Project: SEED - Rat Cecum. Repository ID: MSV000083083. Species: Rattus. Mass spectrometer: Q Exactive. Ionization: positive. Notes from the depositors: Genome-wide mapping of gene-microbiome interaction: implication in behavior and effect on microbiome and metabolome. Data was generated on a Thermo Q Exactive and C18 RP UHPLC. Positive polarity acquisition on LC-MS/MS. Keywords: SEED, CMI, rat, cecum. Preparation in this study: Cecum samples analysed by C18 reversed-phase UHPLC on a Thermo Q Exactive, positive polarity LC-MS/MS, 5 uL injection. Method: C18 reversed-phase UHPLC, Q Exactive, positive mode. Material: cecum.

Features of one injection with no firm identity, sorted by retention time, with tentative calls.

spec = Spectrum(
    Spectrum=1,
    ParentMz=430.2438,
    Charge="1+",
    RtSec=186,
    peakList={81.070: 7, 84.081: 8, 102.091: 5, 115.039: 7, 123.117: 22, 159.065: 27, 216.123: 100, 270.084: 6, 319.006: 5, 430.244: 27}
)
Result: [M+H]+ of C21H35NO8, probably COC(=O)CCC(=O)OCCN1C(C)(C)CC(OC(=O)CCC(=O)OC)CC1(C)C. Class: Carboxylic acids and derivatives. Estimated probability 0.77.
Peak assignments: m/z 81.070 C6H9+; m/z 84.081 C5H10N+ tetrahydropyridinium (piperidine type); m/z 102.091 C5H12NO+; m/z 115.039 C5H7O3+ from *C(=O)CCC(=O)OC; m/z 123.117 C9H15+; m/z 159.065 C7H11O4+ from *CCOC(=O)CCC(=O)OC; m/z 216.123 C10H18NO4+; m/z 430.244 precursor
Candidates for C21H35NO8 [M+H]+, with the chance of each: 0.77 COC(=O)CCC(=O)OCCN1C(C)(C)CC(OC(=O)CCC(=O)OC)CC1(C)C; 0.23 not listed

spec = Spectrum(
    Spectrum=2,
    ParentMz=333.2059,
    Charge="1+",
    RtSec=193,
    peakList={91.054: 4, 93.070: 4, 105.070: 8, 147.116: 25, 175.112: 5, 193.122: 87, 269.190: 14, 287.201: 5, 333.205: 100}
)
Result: Tentatively Marrubiin, CC1CC2OC(=O)C3(C)CCCC(C)(C23)C1(O)CCc1ccoc1 or a related isomer (C20H28O4, [M+H]+). Estimated probability 0.53.
Peak assignments: m/z 91.054 C7H7+; m/z 93.070 C7H9+; m/z 105.070 C8H9+; m/z 147.116 C11H15+ loss of C9H14O4; m/z 175.112 C12H15O+ loss of C8H14O3; m/z 193.122 C12H17O2+ loss of C8H12O2; m/z 269.190 C19H25O+ loss of CH2O2 + H2O; m/z 287.201 C19H27O2+ loss of CH2O2; m/z 333.205 precursor
Candidates for C20H28O4 [M+H]+, with the chance of each: 0.48 Marrubiin, CC1CC2OC(=O)C3(C)CCCC(C)(C23)C1(O)CCc1ccoc1; 0.23 CC1CCC2C3(C)CCCC2(OC3=O)C1(C)CCC1=CC(=O)OC1; 0.04 CC(=CC1CC(C)=CC(=O)O1)CCCC(C)C1=CC(=O)C(C)(C)O1; 0.25 not listed

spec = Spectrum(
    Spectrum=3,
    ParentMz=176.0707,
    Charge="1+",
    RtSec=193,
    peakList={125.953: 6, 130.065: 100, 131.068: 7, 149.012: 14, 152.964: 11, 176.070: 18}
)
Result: C10H10NO2+; most likely C10H9NO2 as [M+H]+. No structure assigned. A better scan would help confirm this. Estimated probability 0.80.
Peak assignments: m/z 130.065 C9H8N+ loss of CH2O2; m/z 176.070 precursor
Candidates for C10H9NO2 [M+H]+, with the chance of each: 0.22 Indole-3-acetic acid, O=C(O)Cc1c[nH]c2ccccc12; 0.78 not listed

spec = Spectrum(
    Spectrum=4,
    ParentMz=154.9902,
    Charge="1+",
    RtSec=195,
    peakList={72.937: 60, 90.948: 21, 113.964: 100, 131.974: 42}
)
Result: Reads as inorganic or metal-containing ion. Estimated probability 0.80.

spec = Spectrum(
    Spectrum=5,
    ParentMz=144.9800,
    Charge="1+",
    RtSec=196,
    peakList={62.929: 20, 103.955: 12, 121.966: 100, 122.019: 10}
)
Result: Reads as inorganic or metal-containing ion. A better scan would help confirm this. Estimated probability 0.78.

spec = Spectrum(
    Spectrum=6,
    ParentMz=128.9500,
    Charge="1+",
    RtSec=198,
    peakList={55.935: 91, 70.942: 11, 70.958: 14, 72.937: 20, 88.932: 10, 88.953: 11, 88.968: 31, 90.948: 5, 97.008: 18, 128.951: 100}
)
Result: Reads as inorganic or metal-containing ion. Estimated probability 0.80.

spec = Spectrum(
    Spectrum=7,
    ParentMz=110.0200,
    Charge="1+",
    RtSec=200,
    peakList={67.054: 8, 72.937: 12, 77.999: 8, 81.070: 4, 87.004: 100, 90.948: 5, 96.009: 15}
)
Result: Probably not a sample metabolite as such: magnesium adduct ion, MgC2H4N3O+. A better scan would help confirm this. Estimated probability 0.90.

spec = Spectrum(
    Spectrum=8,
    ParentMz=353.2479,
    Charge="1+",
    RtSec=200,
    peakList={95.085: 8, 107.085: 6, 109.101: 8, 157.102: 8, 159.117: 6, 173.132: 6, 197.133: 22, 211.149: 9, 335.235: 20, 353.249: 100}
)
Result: Ion formula probably C24H33O2+. Estimated probability 0.80.
Peak assignments: m/z 95.085 C7H11+; m/z 107.085 C8H11+; m/z 109.101 C8H13+; m/z 157.102 C12H13+ loss of C12H20O2; m/z 159.117 C12H15+ loss of C12H18O2; m/z 173.132 C13H17+ loss of C11H16O2; m/z 197.133 C15H17+ loss of C9H16O2; m/z 211.149 C16H19+ loss of C8H14O2; m/z 353.249 precursor
Candidates, with the chance of each: 0.06 CC(C=CC(=O)O)C1CCC2C3C=CC4=CC=CCC4(C)C3CCC12C as [M+H]+; 0.05 CC(CCC(=O)O)C1CCC2C3C(O)C=C4CC(O)C=CC4(C)C3CCC12C as [M+H-2H2O]+ (in silico); 0.03 3-Oxo-5beta-chola-8(14),11-dien-24-oic Acid, CC(CCC(=O)O)C1CCC2=C3CCC4CC(=O)CCC4(C)C3C=CC21C as [M+H-H2O]+; 0.86 not listed

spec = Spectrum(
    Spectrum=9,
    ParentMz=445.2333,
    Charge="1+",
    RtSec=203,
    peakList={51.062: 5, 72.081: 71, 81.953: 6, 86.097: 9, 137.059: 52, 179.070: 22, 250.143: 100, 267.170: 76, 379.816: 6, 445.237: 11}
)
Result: Tentatively JBIR-94, COc1cc(CCC(=O)NCCCCNC(=O)CCc2ccc(O)c(OC)c2)ccc1O (C24H32N2O6, [M+H]+). Class: Phenols. Estimated probability 0.69.
Peak assignments: m/z 72.081 C4H10N+; m/z 86.097 C5H12N+; m/z 137.059 C8H9O2+; m/z 179.070 C10H11O3+; m/z 250.143 C14H20NO3+ loss of C10H13NO3; m/z 267.170 C14H23N2O3+ loss of C10H10O3; m/z 445.237 precursor
Candidates for C24H32N2O6 [M+H]+, with the chance of each: 0.69 JBIR-94, COc1cc(CCC(=O)NCCCCNC(=O)CCc2ccc(O)c(OC)c2)ccc1O; 0.31 not listed

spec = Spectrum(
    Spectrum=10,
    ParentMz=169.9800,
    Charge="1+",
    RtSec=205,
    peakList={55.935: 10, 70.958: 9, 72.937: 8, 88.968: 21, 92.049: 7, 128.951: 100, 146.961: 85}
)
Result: Reads as inorganic or metal-containing ion. Estimated probability 0.80.

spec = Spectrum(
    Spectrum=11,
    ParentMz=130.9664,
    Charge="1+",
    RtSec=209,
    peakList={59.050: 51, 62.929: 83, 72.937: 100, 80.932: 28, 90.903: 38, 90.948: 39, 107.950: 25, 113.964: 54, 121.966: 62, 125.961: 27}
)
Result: Reads as inorganic or metal-containing ion. Estimated probability 0.80.

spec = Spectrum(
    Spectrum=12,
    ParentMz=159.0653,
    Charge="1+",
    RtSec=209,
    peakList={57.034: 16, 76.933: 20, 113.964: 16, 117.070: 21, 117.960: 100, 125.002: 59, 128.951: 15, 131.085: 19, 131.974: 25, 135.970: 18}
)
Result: Ion formula probably C7H11O4+. A better scan would help confirm this. Some main peaks are unassigned, so the spectrum may be mixed.

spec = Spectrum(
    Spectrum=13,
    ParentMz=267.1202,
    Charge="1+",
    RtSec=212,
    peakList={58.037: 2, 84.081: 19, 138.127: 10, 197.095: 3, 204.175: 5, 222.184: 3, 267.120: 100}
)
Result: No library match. No confident formula. Small ions: 84.081 C5H10N+.

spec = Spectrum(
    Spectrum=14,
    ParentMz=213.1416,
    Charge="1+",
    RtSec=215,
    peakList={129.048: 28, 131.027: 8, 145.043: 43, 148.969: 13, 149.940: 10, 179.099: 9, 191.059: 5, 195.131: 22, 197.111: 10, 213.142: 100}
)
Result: Reads as inorganic or metal-containing ion. A better scan would help confirm this. Estimated probability 0.78.

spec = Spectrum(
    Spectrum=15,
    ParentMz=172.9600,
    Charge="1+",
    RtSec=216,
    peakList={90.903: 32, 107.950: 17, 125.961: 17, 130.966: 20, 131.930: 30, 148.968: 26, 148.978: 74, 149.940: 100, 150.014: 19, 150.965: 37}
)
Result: Reads as inorganic or metal-containing ion. Estimated probability 0.80.

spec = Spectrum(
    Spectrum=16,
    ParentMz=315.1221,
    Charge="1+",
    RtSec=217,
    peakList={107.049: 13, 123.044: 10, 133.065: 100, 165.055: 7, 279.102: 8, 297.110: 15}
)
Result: Tentatively 6-Hydroxyenterolactone, O=C1OCC(Cc2cccc(O)c2)C1Cc1cc(O)ccc1O or a related isomer (C18H18O5, [M+H]+). Class: Furanoid lignans. Estimated probability 0.52.
Peak assignments: m/z 107.049 C7H7O+; m/z 123.044 C7H7O2+ loss of C11H12O3; m/z 133.065 C9H9O+ loss of C9H10O4; m/z 165.055 C9H9O3+ loss of C9H10O2; m/z 279.102 C18H15O3+ loss of 2 H2O
Candidates for C18H18O5 [M+H]+, with the chance of each: 0.26 5-Hydroxyenterolactone, O=C1OCC(Cc2cccc(O)c2)C1Cc1cc(O)cc(O)c1; 0.10 4'-Hydroxyenterolactone, O=C1OCC(Cc2ccc(O)c(O)c2)C1Cc1cccc(O)c1; 0.08 4-Hydroxyenterolactone, O=C1OCC(Cc2cccc(O)c2)C1Cc1ccc(O)c(O)c1; 0.04 6'-Hydroxyenterolactone, O=C1OCC(Cc2cc(O)ccc2O)C1Cc1cccc(O)c1; 0.04 6-Hydroxyenterolactone, O=C1OCC(Cc2cccc(O)c2)C1Cc1cc(O)ccc1O; 0.48 not listed

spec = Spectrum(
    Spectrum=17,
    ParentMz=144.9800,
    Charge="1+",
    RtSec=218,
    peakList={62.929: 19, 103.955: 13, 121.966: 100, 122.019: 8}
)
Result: Reads as inorganic or metal-containing ion. A better scan would help confirm this. Estimated probability 0.78.

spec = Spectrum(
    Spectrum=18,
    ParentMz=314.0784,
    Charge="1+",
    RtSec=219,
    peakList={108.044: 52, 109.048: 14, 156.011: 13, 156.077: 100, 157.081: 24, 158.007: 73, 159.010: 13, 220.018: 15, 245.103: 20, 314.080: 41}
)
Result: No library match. No confident formula. Small ions: 156.077 C6H10N3O2+, 108.044 C6H6NO+.

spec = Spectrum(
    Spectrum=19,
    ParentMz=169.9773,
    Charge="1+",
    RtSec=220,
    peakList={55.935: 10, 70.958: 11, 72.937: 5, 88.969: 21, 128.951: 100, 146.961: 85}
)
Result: Reads as inorganic or metal-containing ion. Estimated probability 0.80.

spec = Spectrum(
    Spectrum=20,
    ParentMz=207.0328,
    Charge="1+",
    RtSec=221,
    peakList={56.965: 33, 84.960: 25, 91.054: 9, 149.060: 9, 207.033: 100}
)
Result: Reads as inorganic or metal-containing ion. Estimated probability 0.80.

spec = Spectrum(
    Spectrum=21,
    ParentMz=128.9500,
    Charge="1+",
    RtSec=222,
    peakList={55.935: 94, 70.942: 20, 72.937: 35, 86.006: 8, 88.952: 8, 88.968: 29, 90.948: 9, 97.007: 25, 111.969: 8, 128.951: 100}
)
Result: Reads as inorganic or metal-containing ion. Estimated probability 0.80.

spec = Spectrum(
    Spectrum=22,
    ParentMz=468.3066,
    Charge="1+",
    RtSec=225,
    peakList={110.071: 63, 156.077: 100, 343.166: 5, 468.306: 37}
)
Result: C24H42N3O6+; most likely C24H41N3O6 as [M+H]+. No structure assigned. Estimated probability 0.89.
Peak assignments: m/z 110.071 C5H8N3+; m/z 156.077 C6H10N3O2+; m/z 468.306 precursor

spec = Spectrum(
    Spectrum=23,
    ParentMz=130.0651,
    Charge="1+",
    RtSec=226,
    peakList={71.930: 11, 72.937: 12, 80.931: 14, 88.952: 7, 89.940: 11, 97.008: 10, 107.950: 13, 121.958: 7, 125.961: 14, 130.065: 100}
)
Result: Ion formula probably C9H8N+. This ion alone may not settle the call.

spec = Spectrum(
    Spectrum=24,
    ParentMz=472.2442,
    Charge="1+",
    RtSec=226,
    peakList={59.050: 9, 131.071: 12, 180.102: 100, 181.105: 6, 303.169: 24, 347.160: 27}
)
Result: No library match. Candidate ion formulas, none certain: C25H34N3O6+ (score 0.48, explains 87%). Small ions: 131.071 C6H11O3+, 59.050 C3H7O+.

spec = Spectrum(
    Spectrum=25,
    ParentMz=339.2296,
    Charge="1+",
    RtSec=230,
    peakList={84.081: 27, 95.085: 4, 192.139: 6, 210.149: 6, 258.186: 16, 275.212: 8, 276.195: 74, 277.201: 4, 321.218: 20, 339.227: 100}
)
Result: Ion formula probably C18H31N2O4+. Estimated probability 0.64.
Peak assignments: m/z 84.081 C5H10N+; m/z 95.085 C7H11+; m/z 192.139 C12H18NO+ loss of C6H13NO3; m/z 210.149 C12H20NO2+ loss of C6H11NO2; m/z 258.186 C17H24NO+ loss of CH7NO3; m/z 275.212 C17H27N2O+ loss of CH2O2 + H2O; m/z 276.195 C17H26NO2+ loss of CH5NO2; m/z 321.218 C18H29N2O3+ loss of H2O; m/z 339.227 precursor
Candidates for C18H30N2O4 [M+H]+, with the chance of each: 0.16 NC(CCCCn1cccc1CCCCCCCC(=O)O)C(=O)O (in silico); 0.84 not listed

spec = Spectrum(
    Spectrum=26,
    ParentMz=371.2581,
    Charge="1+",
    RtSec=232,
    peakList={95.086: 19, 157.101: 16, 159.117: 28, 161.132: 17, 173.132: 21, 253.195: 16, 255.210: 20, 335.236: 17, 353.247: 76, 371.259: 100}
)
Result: The ion is C24H35O3+. Class: Steroids and steroid derivatives. A better scan would help confirm this. Estimated probability 0.98.
Peak assignments: m/z 95.086 C7H11+; m/z 157.101 C12H13+; m/z 159.117 C12H15+; m/z 161.132 C12H17+; m/z 173.132 C13H17+ loss of C11H18O3; m/z 253.195 C19H25+ loss of C5H10O3; m/z 255.210 C19H27+ loss of C5H8O3; m/z 335.236 C24H31O+ loss of 2 H2O; m/z 353.247 C24H33O2+ loss of H2O; m/z 371.259 precursor

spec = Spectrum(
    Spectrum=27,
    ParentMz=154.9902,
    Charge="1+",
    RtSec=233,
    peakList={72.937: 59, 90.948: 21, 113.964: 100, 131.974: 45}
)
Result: Reads as inorganic or metal-containing ion. Estimated probability 0.80.

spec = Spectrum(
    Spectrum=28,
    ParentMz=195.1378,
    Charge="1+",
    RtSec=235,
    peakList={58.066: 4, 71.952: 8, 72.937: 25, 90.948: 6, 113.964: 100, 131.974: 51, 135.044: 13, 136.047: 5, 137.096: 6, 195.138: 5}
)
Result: C12H19O2+; most likely C12H18O2 as [M+H]+. No structure assigned. Some main peaks are unassigned, so the spectrum may be mixed.

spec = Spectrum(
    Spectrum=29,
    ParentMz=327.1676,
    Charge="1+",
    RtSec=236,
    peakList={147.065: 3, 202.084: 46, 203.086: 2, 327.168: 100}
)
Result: Ion formula probably C17H24N2NaO3+. Estimated probability 0.69.
Peak assignments: m/z 202.084 C10H13NNaO2+ loss of C7H11NO; m/z 327.168 precursor

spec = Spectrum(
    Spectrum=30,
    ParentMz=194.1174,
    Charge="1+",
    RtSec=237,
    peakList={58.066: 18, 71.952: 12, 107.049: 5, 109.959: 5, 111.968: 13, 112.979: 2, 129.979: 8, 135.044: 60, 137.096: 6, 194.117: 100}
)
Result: C11H16NO2+; most likely C11H16NO2 as [M]+. No structure assigned. Estimated probability 0.79.
Peak assignments: m/z 58.066 C3H8N+ loss of C8H8O2; m/z 107.049 C7H7O+ loss of C4H9NO; m/z 135.044 C8H7O2+ loss of C3H9N; m/z 137.096 C9H13O+ loss of C2H3NO; m/z 194.117 precursor
Candidates for C11H16NO2 [M]+, with the chance of each: 0.48 (4-carboxyphenyl)methyl-trimethylazanium, C[N+](C)(C)Cc1ccc(C(=O)O)cc1; 0.03 (3-carboxyphenyl)methyl-trimethylazanium, C[N+](C)(C)Cc1cccc(C(=O)O)c1; 0.49 not listed

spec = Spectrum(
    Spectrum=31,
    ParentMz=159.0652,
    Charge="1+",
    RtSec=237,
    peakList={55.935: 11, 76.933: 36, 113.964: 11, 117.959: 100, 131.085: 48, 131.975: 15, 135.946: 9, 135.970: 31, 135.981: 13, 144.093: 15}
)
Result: Ion formula probably C7H11O4+. A better scan would help confirm this.

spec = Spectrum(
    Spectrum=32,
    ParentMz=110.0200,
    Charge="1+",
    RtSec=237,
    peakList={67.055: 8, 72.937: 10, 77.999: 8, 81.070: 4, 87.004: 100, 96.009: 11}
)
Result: Probably not a sample metabolite as such: magnesium adduct ion, MgC2H4N3O+. A better scan would help confirm this. Estimated probability 0.90.

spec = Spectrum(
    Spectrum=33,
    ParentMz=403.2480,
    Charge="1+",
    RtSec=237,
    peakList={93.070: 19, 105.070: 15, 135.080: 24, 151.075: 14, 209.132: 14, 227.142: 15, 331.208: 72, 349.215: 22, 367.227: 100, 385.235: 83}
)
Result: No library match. No confident formula. Losses from the precursor: 2 H2O to 367.227, 3 H2O to 349.215. Small ions: 135.080 C9H11O+, 105.070 C8H9+, 93.070 C7H9+.

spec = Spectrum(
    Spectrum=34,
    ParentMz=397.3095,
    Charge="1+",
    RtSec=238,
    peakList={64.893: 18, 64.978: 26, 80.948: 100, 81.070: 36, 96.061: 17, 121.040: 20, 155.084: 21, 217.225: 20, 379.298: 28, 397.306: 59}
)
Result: The ion is C27H41O2+. A better scan would help confirm this.
